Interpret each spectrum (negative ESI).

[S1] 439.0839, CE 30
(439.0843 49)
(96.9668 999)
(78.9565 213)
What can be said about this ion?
Likely inorganic or metal-containing ion. A better scan would help confirm this.

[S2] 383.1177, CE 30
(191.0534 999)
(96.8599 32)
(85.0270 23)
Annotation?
Best ion formula, uncertain: C14H23O12-.

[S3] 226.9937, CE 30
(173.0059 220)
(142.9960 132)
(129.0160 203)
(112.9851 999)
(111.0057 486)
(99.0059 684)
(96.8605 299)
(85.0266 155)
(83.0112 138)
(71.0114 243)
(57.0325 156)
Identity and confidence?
Neutral losses: H3PO4 to 129.0160. Low-mass fragments fit 142.9960 C5H3O5-. Formula: undetermined. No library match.

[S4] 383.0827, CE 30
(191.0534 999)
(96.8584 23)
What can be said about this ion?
Tentatively ascorbyl glucoside, O=C1OC(C(O)CO)C(O)=C1OC1OC(CO)C(O)C(O)C1O or a related isomer (C12H18O11, [M+HCOO]-). This ion alone may not settle the call.

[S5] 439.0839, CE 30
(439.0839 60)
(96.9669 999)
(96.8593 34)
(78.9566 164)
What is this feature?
Likely inorganic or metal-containing ion.

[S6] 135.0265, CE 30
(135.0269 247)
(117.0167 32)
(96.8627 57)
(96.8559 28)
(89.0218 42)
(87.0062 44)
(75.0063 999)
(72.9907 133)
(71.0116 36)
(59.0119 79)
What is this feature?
Likely salt cluster ion: C2H8O5Na-.

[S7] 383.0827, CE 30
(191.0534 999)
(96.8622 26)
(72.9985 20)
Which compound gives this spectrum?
Tentatively ascorbyl glucoside, O=C1OC(C(O)CO)C(O)=C1OC1OC(CO)C(O)C(O)C1O or a related isomer (C12H18O11, [M+HCOO]-). Likely class: Fatty Acyls. This ion alone may not settle the call.

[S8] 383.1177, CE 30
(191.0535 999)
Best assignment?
Best ion formula, uncertain: C14H23O12-.

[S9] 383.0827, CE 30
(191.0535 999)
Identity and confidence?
Tentatively ascorbyl glucoside, O=C1OC(C(O)CO)C(O)=C1OC1OC(CO)C(O)C(O)C1O or a related isomer (C12H18O11, [M+HCOO]-). This ion alone may not settle the call.

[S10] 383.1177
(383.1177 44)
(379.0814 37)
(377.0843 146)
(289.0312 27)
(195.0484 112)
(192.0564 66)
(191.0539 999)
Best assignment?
Best ion formula, uncertain: C14H23O12-. A better scan would help confirm this.

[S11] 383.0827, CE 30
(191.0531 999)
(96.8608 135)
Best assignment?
Tentatively ascorbyl glucoside, O=C1OC(C(O)CO)C(O)=C1OC1OC(CO)C(O)C(O)C1O or a related isomer (C12H18O11, [M+HCOO]-). This ion alone may not settle the call.

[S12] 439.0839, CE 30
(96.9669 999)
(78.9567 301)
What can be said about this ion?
Likely inorganic or metal-containing ion. A better scan would help confirm this.

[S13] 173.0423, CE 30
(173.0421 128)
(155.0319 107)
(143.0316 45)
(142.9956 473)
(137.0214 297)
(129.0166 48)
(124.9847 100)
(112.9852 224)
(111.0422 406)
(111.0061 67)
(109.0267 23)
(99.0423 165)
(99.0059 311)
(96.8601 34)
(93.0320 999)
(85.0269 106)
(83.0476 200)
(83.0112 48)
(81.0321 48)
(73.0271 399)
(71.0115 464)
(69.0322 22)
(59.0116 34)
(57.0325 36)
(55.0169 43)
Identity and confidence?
Neutral losses: H2O to 155.0319, 2 H2O to 137.0214, C2H2O3 to 99.0423. Formula: undetermined. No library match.

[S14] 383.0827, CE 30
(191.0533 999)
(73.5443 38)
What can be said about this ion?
Tentatively ascorbyl glucoside, O=C1OC(C(O)CO)C(O)=C1OC1OC(CO)C(O)C(O)C1O or a related isomer (C12H18O11, [M+HCOO]-). This ion alone may not settle the call.

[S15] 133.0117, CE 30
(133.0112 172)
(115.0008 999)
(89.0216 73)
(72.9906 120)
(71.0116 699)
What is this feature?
Neutral losses: H2O to 115.0008, C2H4O2 to 72.9906. Formula: undetermined. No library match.

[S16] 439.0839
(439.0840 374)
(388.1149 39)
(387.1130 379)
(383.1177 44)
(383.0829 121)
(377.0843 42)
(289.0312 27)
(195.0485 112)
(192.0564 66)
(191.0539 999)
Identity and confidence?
Likely inorganic or metal-containing ion. A better scan would help confirm this.
